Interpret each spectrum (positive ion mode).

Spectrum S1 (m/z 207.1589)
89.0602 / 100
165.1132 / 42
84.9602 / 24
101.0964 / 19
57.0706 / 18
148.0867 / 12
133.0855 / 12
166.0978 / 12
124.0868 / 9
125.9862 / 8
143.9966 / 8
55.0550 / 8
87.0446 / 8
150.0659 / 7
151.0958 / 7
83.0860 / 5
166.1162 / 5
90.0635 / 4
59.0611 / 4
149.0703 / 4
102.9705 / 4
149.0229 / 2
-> Likely Triethylene glycol monobutyl ether, CCCCOCCOCCOCCO (C10H22O4, [M+H]+). Likely class: Organooxygen compounds. Estimated probability 0.84. Eluted at 11.6 min.
Ranked candidates for C10H22O4 [M+H]+: Triethylene glycol monobutyl ether, CCCCOCCOCCOCCO 0.84 | not listed 0.16

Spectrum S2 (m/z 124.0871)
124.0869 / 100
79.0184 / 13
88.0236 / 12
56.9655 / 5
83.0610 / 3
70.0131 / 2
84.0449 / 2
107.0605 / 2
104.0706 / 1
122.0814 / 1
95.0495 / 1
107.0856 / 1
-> Ion formula C6H10N3+; adduct and structure open. Possibly formed in the source. Eluted at 11.5 min.

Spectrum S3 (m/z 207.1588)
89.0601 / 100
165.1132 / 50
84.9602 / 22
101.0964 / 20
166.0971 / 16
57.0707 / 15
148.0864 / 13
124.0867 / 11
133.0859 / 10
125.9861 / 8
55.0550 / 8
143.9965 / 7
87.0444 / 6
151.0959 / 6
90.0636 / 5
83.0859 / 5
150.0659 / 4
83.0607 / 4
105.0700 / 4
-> Likely Triethylene glycol monobutyl ether, CCCCOCCOCCOCCO (C10H22O4, [M+H]+). Likely class: Organooxygen compounds. Estimated probability 0.85. Eluted at 11.5 min.
Ranked candidates for C10H22O4 [M+H]+: Triethylene glycol monobutyl ether, CCCCOCCOCCOCCO 0.85 | not listed 0.15

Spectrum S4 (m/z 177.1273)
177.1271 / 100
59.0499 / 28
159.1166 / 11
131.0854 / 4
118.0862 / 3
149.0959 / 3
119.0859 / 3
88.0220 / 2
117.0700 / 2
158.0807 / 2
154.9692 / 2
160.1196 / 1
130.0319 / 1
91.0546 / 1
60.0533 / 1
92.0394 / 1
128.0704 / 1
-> Likely formula C12H16O ([M+H]+, ion C12H17O+). Estimated probability 0.82. Eluted at 11.6 min.

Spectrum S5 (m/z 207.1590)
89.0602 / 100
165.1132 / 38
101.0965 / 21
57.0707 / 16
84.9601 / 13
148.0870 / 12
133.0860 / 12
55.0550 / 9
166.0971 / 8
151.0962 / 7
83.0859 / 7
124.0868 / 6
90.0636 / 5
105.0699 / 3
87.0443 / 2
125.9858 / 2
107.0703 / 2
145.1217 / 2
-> Likely Triethylene glycol monobutyl ether, CCCCOCCOCCOCCO (C10H22O4, [M+H]+). Likely class: Organooxygen compounds. Estimated probability 0.85. Eluted at 11.5 min.
Ranked candidates for C10H22O4 [M+H]+: Triethylene glycol monobutyl ether, CCCCOCCOCCOCCO 0.85 | not listed 0.15

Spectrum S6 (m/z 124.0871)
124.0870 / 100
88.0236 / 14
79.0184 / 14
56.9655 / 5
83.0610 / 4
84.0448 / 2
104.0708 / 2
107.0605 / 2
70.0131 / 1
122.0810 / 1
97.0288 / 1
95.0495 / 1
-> Ion formula C6H10N3+; adduct and structure open. Possibly formed in the source. Eluted at 11.5 min.

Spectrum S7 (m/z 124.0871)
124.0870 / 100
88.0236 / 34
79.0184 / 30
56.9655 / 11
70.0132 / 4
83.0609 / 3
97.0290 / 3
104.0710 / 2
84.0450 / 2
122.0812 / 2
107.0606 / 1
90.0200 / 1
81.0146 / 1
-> Tentative composition C6H10N3+. Possibly formed in the source. Eluted at 11.5 min.

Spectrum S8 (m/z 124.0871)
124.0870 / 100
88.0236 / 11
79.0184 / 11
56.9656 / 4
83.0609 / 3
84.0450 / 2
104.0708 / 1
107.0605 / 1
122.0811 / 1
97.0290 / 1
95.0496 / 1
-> Ion formula C6H10N3+; adduct and structure open. Possibly formed in the source. Eluted at 11.5 min.

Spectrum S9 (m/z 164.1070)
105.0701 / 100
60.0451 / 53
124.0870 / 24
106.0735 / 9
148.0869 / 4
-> Tentative composition C10H14NO+. Estimated probability 0.58. Eluted at 11.5 min.
Ranked candidates for C10H13NO [M+H]+: N-(1-phenylethyl)acetamide, CC(=O)NC(C)c1ccccc1 0.24 | N-Methyl-N-(Methylbenzyl)formamide, CC(c1ccccc1)N(C)C=O 0.07 | not listed 0.69

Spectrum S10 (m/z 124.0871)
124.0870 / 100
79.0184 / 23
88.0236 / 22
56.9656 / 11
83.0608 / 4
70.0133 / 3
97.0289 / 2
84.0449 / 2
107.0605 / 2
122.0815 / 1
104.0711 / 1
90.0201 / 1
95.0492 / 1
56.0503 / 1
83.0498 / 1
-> Ion formula C6H10N3+; adduct and structure open. Possibly formed in the source. Eluted at 11.5 min.

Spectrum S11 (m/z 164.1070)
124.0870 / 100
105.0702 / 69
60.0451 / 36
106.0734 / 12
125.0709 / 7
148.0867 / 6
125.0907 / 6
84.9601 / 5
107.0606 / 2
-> Tentative composition C10H14NO+. Eluted at 11.5 min.

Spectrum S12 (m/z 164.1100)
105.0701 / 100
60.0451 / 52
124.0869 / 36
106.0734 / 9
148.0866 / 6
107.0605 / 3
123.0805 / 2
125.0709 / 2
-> By mass alone: 60.0451 C2H6NO+. Eluted at 11.5 min.

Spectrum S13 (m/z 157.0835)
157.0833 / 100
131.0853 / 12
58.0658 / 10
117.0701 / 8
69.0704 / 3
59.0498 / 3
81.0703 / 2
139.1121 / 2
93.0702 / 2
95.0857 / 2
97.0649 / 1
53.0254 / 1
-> Tentative composition C6H14NaO3+. The call may need more than this one scan. Eluted at 11.5 min.

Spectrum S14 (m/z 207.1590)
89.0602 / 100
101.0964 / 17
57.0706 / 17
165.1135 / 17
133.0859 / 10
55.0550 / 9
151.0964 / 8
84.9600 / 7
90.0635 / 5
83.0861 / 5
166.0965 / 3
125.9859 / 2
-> Likely Triethylene glycol monobutyl ether, CCCCOCCOCCOCCO (C10H22O4, [M+H]+). Likely class: Organooxygen compounds. Estimated probability 0.85. Eluted at 11.5 min.
Ranked candidates for C10H22O4 [M+H]+: Triethylene glycol monobutyl ether, CCCCOCCOCCOCCO 0.85 | not listed 0.15

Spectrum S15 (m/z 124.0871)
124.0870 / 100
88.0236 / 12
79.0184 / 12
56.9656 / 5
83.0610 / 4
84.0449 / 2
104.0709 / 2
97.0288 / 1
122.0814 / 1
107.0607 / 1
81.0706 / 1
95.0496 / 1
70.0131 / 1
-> Ion formula C6H10N3+; adduct and structure open. Possibly formed in the source. Eluted at 11.5 min.

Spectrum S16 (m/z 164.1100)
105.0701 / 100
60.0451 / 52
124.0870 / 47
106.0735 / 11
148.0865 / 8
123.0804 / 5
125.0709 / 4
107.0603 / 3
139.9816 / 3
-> By mass alone: 60.0451 C2H6NO+. Eluted at 11.5 min.

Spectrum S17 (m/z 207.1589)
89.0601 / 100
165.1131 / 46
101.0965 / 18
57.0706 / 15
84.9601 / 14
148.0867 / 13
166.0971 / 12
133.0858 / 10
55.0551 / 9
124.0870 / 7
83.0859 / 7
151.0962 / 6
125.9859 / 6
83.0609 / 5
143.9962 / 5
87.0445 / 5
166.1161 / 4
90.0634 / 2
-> Likely Triethylene glycol monobutyl ether, CCCCOCCOCCOCCO (C10H22O4, [M+H]+). Likely class: Organooxygen compounds. Estimated probability 0.86. Eluted at 11.5 min.
Ranked candidates for C10H22O4 [M+H]+: Triethylene glycol monobutyl ether, CCCCOCCOCCOCCO 0.86 | not listed 0.14

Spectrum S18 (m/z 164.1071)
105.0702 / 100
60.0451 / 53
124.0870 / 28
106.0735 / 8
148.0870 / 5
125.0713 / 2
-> Tentative composition C10H14NO+. Estimated probability 0.58. Eluted at 11.5 min.
Ranked candidates for C10H13NO [M+H]+: N-(1-phenylethyl)acetamide, CC(=O)NC(C)c1ccccc1 0.24 | N-Methyl-N-(Methylbenzyl)formamide, CC(c1ccccc1)N(C)C=O 0.07 | not listed 0.69

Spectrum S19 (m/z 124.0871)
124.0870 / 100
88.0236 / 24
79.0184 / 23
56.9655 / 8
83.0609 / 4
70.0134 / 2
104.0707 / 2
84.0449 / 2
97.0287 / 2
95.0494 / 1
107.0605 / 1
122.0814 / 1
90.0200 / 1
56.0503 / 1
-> Ion formula C6H10N3+; adduct and structure open. Possibly formed in the source. Eluted at 11.6 min.

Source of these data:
Instrument: Q Exactive
Preparation in this study: Purified compounds analysed on a Q Exactive mass spectrometer.
Run details: run type: standard; method: Q Exactive; material: cyclotheonamide
Project: Theonella swinhoei standards
